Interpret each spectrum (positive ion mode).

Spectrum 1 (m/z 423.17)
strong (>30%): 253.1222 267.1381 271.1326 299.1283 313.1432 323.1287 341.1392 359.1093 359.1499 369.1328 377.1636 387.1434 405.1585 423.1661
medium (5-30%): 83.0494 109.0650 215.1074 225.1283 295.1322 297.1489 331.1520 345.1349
Reads as metal adduct ion. Retention 4.5 min.

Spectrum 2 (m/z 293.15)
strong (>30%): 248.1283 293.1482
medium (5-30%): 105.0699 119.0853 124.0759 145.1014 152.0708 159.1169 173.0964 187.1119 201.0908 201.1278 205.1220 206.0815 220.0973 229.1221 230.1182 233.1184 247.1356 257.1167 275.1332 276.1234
Small ions: 159.1169 C12H15+, 152.0708 C8H10NO2+, 124.0759 C7H10NO+, 119.0853 C9H11+, 105.0699 C8H9+. Retention 4.6 min.

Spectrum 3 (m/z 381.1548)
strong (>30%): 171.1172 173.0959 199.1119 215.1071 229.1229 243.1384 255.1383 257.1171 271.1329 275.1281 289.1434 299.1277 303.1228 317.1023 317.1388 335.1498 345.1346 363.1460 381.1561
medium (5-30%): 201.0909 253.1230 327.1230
Small ions: 171.1172 C13H15+. Retention 4.6 min.

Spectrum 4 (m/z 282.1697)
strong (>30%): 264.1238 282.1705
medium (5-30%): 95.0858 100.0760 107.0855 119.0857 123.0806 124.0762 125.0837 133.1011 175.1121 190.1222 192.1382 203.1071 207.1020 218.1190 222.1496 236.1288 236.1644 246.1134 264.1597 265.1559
Small ions: 124.0762 C7H10NO+, 123.0806 C8H11O+, 119.0857 C9H11+, 107.0855 C8H11+, 100.0760 C5H10NO+, 95.0858 C7H11+. Retention 4.6 min.

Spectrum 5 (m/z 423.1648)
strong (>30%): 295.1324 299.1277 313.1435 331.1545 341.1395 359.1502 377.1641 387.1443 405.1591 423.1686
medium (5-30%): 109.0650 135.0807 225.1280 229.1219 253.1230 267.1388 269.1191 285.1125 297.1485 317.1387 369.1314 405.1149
Small ions: 135.0807 C9H11O+, 109.0650 C7H9O+. Retention 4.6 min.

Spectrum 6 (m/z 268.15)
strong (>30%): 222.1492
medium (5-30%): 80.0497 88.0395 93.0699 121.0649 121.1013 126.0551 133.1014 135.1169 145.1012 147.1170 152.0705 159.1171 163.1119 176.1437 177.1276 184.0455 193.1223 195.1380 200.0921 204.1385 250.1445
Small ions: 159.1171 C12H15+, 88.0395 C3H6NO2+, 80.0497 C5H6N+. Retention 4.7 min.

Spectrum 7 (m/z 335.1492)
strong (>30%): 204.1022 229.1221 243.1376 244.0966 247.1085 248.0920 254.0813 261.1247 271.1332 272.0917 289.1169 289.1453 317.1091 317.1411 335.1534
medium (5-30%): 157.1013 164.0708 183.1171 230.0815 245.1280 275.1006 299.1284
Probably not a sample metabolite as such: calcium adduct ion, CaC13H26N3O3Na+. Retention 4.7 min.

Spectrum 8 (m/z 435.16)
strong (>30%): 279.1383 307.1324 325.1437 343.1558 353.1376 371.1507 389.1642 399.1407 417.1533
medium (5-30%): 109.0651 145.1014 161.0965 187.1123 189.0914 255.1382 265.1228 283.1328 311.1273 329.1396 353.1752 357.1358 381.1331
Probably not a sample metabolite as such: calcium adduct ion, CaC17H33NO7S+. Retention 4.7 min.

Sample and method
Source given for the study: environmental samples
Acquired on: Q Exactive
Study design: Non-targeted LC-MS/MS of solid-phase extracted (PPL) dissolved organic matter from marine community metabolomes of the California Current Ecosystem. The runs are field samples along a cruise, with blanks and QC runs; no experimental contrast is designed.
Preparation in this study: Seawater extracted by PPL solid-phase extraction, eluted with 100% methanol; reverse-phase C18 LC-MS/MS on a Q Exactive in positive electrospray mode.
Run details: material: seawater dissolved organic matter; latitude and longitude as deposited: 34.85 N, 121.44 W; method: C18 reverse phase, positive ESI, Q Exactive; extract: PPL solid-phase extraction, methanol elution
Data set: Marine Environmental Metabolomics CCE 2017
